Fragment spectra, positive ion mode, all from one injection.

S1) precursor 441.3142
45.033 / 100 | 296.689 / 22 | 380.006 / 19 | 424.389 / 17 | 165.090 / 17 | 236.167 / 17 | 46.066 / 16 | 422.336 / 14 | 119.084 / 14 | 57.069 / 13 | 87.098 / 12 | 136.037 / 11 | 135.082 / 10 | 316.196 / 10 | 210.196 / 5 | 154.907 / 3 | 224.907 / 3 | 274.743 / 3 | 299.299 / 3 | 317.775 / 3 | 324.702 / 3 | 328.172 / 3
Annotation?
Small ions: 57.069 C4H9+, 46.066 C2H8N+, 45.033 C2H5O+. No confident formula. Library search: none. It comes off at 12.1 min. CE 20.

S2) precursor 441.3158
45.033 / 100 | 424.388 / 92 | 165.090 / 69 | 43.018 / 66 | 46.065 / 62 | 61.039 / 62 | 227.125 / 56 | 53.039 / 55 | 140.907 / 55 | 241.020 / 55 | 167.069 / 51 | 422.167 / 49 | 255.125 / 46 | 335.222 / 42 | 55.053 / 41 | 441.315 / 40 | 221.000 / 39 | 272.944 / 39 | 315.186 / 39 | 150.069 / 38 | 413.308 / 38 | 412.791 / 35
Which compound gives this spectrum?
Small ions: 55.053 C4H7+, 53.039 C4H5+, 46.065 C2H8N+, 45.033 C2H5O+, 43.018 C2H3O+. No confident formula. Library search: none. It comes off at 12.1 min. CE 20.

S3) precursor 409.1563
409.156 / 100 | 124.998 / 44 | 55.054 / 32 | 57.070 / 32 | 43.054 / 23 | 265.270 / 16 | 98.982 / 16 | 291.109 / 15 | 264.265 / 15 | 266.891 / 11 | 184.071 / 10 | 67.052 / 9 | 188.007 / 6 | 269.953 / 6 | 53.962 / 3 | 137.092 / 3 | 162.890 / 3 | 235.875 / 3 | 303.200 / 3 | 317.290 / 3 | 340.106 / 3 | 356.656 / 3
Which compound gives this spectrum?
Best ion formula, uncertain: C22H26NaO6+. This scan alone may not settle the call. It comes off at 12.1 min. CE 20.
Peaks: 43.054 = C3H7+ | 55.054 = C4H7+ | 57.070 = C4H9+ | 137.092 = C7H14NaO+ | 409.156 = C22H26NaO6+ precursor

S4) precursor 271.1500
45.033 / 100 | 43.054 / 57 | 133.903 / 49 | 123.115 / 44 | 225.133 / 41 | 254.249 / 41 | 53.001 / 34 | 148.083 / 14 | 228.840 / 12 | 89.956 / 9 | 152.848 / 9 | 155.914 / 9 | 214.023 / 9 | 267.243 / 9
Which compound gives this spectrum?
Small ions: 45.033 C2H5O+, 43.054 C3H7+. No confident formula. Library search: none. It comes off at 12.1 min. CE 20.

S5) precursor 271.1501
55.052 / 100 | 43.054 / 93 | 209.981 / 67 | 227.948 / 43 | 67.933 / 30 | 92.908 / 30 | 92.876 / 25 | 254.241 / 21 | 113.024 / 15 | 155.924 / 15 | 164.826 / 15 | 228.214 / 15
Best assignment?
Small ions: 43.054 C3H7+. No confident formula. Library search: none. It comes off at 12.1 min. CE 20.

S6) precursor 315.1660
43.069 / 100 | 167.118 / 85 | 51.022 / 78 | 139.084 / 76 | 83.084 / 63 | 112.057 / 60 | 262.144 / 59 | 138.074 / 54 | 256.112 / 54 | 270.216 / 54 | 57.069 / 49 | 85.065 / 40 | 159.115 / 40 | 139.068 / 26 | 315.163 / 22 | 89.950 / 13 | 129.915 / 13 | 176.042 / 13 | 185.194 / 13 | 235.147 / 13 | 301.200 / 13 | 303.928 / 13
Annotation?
Small ions: 83.084 C6H11+, 57.069 C4H9+. No confident formula. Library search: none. It comes off at 12.1 min. CE 20.

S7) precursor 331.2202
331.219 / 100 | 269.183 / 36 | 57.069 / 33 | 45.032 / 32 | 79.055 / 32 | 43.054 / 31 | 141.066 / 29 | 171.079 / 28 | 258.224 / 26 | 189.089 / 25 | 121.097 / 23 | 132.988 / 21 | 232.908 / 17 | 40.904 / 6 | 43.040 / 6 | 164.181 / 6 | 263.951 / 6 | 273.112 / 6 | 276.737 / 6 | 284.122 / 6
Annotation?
Candidate ion formulas, none certain: C16H31N2O5+ (score 0.60, explains 64%). Top candidate: [M+H]+ of C16H30N2O5. If C16H31N2O5+: main product ions: 269.183 C14H25N2O3+, 171.079 C12H11O+, 141.066 C6H9N2O2+, 132.988 C2HN2O5+, 121.097 C4H13N2O2+, 79.055 C6H7+, 57.069 C4H9+, 45.032 C2H5O+, 43.054 C3H7+. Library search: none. It comes off at 12.1 min. CE 20.

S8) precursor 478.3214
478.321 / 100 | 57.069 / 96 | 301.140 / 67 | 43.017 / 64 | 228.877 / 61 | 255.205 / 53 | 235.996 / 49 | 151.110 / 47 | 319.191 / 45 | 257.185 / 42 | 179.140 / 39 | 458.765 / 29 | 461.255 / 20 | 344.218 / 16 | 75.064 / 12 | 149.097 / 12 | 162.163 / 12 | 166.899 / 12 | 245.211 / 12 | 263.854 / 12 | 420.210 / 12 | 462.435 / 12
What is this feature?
Small ions: 57.069 C4H9+, 43.017 C2H3O+. No confident formula. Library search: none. It comes off at 12.1 min. CE 20.

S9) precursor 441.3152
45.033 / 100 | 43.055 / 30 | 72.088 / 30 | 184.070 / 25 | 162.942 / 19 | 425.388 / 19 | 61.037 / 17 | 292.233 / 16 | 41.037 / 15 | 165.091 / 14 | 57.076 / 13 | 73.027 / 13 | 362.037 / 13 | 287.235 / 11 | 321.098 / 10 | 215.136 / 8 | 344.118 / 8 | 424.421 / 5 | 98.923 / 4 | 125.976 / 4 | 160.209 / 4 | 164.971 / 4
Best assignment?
Small ions: 73.027 C3H5O2+, 45.033 C2H5O+, 43.055 C3H7+, 41.037 C3H5+. No confident formula. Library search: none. It comes off at 12.1 min. CE 20.

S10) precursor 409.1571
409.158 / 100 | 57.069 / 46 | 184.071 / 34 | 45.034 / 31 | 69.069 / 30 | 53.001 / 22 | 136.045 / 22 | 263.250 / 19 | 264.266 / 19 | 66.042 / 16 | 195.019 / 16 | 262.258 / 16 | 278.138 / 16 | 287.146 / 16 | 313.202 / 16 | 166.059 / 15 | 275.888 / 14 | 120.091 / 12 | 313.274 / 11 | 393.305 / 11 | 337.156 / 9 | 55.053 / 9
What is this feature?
Small ions: 69.069 C5H9+, 57.069 C4H9+, 55.053 C4H7+, 45.034 C2H5O+. No confident formula. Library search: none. It comes off at 12.1 min. CE 20.

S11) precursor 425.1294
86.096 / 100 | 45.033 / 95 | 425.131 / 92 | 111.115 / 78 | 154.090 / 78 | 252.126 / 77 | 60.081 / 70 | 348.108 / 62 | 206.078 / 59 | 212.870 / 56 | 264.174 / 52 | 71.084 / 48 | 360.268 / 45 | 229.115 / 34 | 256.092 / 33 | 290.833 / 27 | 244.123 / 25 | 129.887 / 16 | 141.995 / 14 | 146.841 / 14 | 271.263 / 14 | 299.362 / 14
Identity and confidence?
Small ions: 111.115 C8H15+, 86.096 C5H12N+, 71.084 C5H11+, 60.081 C3H10N+, 45.033 C2H5O+. No confident formula. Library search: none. It comes off at 12.1 min. CE 20.

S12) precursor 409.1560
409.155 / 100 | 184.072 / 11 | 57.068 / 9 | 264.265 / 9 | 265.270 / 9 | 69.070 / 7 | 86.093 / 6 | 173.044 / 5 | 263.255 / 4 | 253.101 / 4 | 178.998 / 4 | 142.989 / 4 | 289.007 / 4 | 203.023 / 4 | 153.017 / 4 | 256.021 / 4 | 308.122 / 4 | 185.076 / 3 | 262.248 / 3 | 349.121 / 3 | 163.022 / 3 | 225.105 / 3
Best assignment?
Small ions: 69.070 C5H9+, 57.068 C4H9+. No confident formula. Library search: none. It comes off at 12.1 min. CE 20.

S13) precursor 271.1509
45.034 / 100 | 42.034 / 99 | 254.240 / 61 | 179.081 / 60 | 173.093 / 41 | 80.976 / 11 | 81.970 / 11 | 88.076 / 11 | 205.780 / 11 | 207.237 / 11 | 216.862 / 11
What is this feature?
Small ions: 88.076 C4H10NO+, 45.034 C2H5O+, 42.034 C2H4N+. No confident formula. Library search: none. The spectrum may be mixed. It comes off at 12.1 min. CE 20.

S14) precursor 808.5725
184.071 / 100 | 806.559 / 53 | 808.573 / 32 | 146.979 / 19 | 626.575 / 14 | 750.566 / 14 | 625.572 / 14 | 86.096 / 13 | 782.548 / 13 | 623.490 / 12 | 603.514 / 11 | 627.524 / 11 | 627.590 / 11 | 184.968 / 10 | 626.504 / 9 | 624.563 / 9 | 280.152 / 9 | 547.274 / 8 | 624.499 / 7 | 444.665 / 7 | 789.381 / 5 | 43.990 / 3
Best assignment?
Best ion formula, uncertain: C44H84NNaO8P+. Class: Glycerophospholipids. Another ion of the same compound would help confirm this. It comes off at 12.1 min. CE 20.
Peaks: 86.096 = C5H12N+ | 750.566 = C42H82NNaO6P+ (loss of C2H2O2) | 808.573 = C44H84NNaO8P+ precursor

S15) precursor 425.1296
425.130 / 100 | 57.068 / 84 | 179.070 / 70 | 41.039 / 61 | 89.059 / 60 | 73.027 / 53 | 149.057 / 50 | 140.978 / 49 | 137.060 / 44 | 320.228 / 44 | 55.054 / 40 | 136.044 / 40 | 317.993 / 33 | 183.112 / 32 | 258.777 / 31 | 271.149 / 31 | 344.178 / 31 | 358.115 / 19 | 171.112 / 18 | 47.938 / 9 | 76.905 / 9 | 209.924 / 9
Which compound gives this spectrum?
Best ion formula, uncertain: C22H26KO6+. Another ion of the same compound would help confirm this. It comes off at 12.1 min. CE 20.
Peaks: 41.039 = C3H5+ | 55.054 = C4H7+ | 57.068 = C4H9+ | 73.027 = C3H5O2+ | 137.060 = C8H9O2+ | 179.070 = C10H11O3+ | 271.149 = C21H19+ | 425.130 = C22H26KO6+ precursor

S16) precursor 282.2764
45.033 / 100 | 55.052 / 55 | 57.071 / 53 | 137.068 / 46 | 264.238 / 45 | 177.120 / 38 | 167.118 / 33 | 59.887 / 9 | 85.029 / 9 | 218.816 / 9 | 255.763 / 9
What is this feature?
Small ions: 57.071 C4H9+, 45.033 C2H5O+. No confident formula. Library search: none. It comes off at 12.1 min. CE 20.

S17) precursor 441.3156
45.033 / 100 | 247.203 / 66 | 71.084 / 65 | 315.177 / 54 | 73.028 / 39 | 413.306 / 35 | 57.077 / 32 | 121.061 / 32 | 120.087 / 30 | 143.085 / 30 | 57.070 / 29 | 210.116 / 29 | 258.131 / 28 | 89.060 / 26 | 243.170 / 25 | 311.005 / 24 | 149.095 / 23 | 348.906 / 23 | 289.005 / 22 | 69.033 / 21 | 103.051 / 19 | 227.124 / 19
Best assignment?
Small ions: 89.060 C4H9O2+, 73.028 C3H5O2+, 71.084 C5H11+, 57.070 C4H9+, 45.033 C2H5O+. No confident formula. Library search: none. It comes off at 12.1 min. CE 20.

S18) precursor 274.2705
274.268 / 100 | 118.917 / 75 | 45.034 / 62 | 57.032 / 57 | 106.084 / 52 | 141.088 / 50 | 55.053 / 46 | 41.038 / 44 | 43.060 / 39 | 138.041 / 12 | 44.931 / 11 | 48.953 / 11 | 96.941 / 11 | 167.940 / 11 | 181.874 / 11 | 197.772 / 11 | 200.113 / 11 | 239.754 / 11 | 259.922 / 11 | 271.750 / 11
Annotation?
Small ions: 106.084 C4H12NO2+, 57.032 C3H5O+, 55.053 C4H7+, 45.034 C2H5O+, 41.038 C3H5+. No confident formula. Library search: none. It comes off at 12.1 min. CE 20.

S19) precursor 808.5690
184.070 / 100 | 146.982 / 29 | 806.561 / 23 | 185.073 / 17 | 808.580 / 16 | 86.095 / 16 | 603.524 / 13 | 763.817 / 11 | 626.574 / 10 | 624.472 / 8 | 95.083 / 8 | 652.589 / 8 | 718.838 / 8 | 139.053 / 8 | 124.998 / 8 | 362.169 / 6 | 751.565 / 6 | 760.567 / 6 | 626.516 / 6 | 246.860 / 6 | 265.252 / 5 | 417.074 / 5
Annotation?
Best ion formula, uncertain: C42H83NO11P+. It comes off at 12.1 min. CE 20.

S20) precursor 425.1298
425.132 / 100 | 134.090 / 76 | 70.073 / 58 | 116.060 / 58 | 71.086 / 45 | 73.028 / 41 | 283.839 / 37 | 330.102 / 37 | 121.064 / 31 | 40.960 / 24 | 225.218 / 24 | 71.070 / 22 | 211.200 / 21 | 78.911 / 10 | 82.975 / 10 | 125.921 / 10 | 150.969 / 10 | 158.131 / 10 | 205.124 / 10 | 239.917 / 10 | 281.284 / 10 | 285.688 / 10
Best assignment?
Small ions: 73.028 C3H5O2+, 71.086 C5H11+. No confident formula. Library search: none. It comes off at 12.1 min. CE 20.

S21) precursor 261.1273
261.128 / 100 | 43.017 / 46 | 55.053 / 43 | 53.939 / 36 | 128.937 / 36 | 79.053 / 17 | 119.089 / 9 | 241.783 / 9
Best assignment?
Small ions: 55.053 C4H7+, 43.017 C2H3O+. No confident formula. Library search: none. It comes off at 12.1 min. CE 20.

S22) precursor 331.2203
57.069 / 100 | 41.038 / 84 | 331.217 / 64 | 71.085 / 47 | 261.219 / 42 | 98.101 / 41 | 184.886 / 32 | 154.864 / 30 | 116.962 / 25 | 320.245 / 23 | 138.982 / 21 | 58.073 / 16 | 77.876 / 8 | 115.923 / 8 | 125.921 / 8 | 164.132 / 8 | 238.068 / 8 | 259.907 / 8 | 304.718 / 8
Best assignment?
Small ions: 71.085 C5H11+, 57.069 C4H9+, 41.038 C3H5+. Candidate ion formulas, none certain: C16H31N2O5+ (score 0.09, explains 37%). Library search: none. It comes off at 12.1 min. CE 20.

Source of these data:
Species: Homo sapiens
Mass spectrometer: Bruker TIMS tof MS
Preparation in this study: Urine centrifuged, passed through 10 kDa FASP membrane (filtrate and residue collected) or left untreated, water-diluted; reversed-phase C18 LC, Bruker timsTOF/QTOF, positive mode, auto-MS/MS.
Sample: material: urine; extract: FASP filtrate; chromatography: Reversed phase; Bruker Intensity Solo 1.8 C18-2 (2.1 × 100 mm 1.8 μm 90 Å); factor: Metabolite peak Area
Project: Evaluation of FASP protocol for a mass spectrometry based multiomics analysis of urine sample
